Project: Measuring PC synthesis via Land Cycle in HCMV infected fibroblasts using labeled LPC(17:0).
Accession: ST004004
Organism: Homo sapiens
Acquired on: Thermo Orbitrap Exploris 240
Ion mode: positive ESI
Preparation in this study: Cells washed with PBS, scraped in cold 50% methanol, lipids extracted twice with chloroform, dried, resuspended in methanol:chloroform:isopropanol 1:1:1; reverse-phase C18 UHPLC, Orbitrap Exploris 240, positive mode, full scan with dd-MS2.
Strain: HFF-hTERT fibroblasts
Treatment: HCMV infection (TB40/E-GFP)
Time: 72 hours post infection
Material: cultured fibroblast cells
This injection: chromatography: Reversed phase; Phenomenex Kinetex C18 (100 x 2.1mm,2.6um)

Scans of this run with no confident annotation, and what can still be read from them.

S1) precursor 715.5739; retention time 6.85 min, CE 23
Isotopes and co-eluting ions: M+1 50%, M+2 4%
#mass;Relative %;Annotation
184.073;100;C5H15NO4P+
Interpretation: Probably SM 35:2;O2, C40H79N2O6P, as [M+H]+.

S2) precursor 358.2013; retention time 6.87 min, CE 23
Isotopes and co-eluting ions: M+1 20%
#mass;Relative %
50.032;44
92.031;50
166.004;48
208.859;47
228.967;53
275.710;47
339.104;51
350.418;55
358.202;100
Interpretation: Reads as siloxane background ion. This scan alone may not settle the call.

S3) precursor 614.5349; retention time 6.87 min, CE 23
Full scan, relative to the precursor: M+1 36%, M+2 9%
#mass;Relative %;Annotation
117.989;46;
202.089;100;
327.289;66;C20H39O3+
453.395;53;C28H53O4+
Interpretation: Best ion formula, uncertain: C36H72NO6+. Likely class: Glycerolipids.

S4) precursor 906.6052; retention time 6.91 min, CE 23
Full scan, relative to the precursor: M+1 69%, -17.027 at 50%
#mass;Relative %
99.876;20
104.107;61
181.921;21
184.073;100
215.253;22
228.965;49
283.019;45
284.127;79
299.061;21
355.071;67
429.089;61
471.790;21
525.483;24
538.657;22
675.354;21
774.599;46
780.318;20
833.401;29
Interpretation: The ion is C47H89NO13P+. This scan alone may not settle the call.

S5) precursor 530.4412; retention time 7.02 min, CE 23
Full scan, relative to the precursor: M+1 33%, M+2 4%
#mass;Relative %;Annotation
143.103;3;
228.964;6;
234.148;15;C14H20NO2+
266.175;100;C15H24NO3+
369.302;4;
498.393;12;
Interpretation: Best ion formula, uncertain: C30H60NO6+.

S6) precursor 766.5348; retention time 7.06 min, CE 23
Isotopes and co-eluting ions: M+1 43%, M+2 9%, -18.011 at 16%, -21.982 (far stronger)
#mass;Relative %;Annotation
146.982;5;C2H5NaO4P+
184.073;11;
582.550;100;
584.473;18;
626.514;7;C40H68NO4+
708.465;28;
Interpretation: Best ion formula, uncertain: C41H78NNaO8P+.

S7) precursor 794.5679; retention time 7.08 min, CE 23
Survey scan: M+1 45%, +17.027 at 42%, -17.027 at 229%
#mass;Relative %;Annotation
184.073;100;C5H15NO4P+
794.568;18;precursor
Interpretation: Likely formula C45H80NO8P ([M+H]+, ion C45H81NO8P+). Likely class: Glycerophospholipids.

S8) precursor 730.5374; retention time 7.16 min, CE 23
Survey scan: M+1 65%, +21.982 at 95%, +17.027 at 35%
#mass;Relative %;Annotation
184.073;100;C5H15NO4P+
730.533;16;precursor
Interpretation: Likely formula C40H76NO8P ([M+H]+, ion C40H77NO8P+). Likely class: Glycerophospholipids.
